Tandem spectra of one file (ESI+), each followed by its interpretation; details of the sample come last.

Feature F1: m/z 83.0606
1. mz:55.0547 int:1
2. mz:56.0500 int:15 = C3H6N+ (loss of HCN)
3. mz:59.0496 int:1
4. mz:61.0288 int:1
5. mz:74.0967 int:1
6. mz:83.0605 int:100 = C4H7N2+ precursor
Result: [M+H]+ of C4H6N2; best candidate, uncertain: Fomepizole, Cc1cn[nH]c1. Likely class: Azoles. Confidence 0.52. Retention time: 562 s.
Candidates for C4H6N2 [M+H]+, with the chance of each: Fomepizole, Cc1cn[nH]c1, p=0.52 | 4-methylimidazole, Cc1cnc[nH]1, p=0.06 | N-methylpyrazole, Cn1cccn1, p=0.03 | something else, p=0.39

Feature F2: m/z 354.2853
1. mz:57.0704 int:5 = C4H9+
2. mz:59.0496 int:19 = C3H7O+
3. mz:73.0472 int:6
4. mz:86.8847 int:3
5. mz:87.0442 int:4 = C4H7O2+
6. mz:91.0575 int:21
7. mz:101.0960 int:4
8. mz:103.0754 int:100 = C5H11O2+
9. mz:111.8717 int:3
10. mz:113.9639 int:4
11. mz:125.9449 int:3
12. mz:125.9537 int:3
13. mz:218.8689 int:3
14. mz:285.0078 int:5
15. mz:308.8993 int:24
Result: Likely formula C17H36O6 ([M+NH4]+, ion C17H40NO6+). Likely class: Organooxygen compounds. Confidence 0.73. Retention time: 562 s.
Candidates for C17H36O6 [M+NH4]+, with the chance of each: CCCCOCCOCCOCOCCOCCOCCCC, p=0.21 | CCCCCCOCCOCCOCCOCCOCCOC, p=0.07 | something else, p=0.72

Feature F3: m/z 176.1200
1. mz:94.0652 int:5 = C6H8N+ (loss of C4H6N2)
2. mz:95.0605 int:3 = C5H7N2+ (loss of C5H7N)
3. mz:134.0713 int:20 = C7H8N3+ (loss of C3H6)
4. mz:135.0552 int:7
5. mz:135.0664 int:15
6. mz:135.0916 int:13 = C8H11N2+ (loss of C2H3N)
7. mz:135.9263 int:6
8. mz:136.0215 int:8
9. mz:136.0502 int:6
10. mz:136.0765 int:3
11. mz:136.0868 int:12 = C7H10N3+ (loss of C3H4)
12. mz:136.0992 int:6 = C8H12N2+•
13. mz:137.0946 int:3 = C7H11N3+•
14. mz:148.0867 int:8 = C8H10N3+ (loss of C2H4)
15. mz:149.0824 int:5
16. mz:153.9369 int:20
17. mz:158.0710 int:8
18. mz:159.0667 int:7
19. mz:159.0912 int:3 = C10H11N2+ (loss of NH3)
20. mz:160.0863 int:4 = C9H10N3+ (loss of CH4)
21. mz:171.9474 int:3
22. mz:176.1183 int:100 = C10H14N3+ precursor
Result: Tentative composition C10H14N3+. Confidence 0.87. Retention time: 563 s.

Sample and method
Source given for the study: food fermentation metagenome
Acquired on: Q Exactive
Preparation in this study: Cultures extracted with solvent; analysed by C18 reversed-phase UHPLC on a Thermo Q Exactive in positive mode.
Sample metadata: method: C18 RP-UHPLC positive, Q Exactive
Dataset: cheese cultures - Jan 2018
Repository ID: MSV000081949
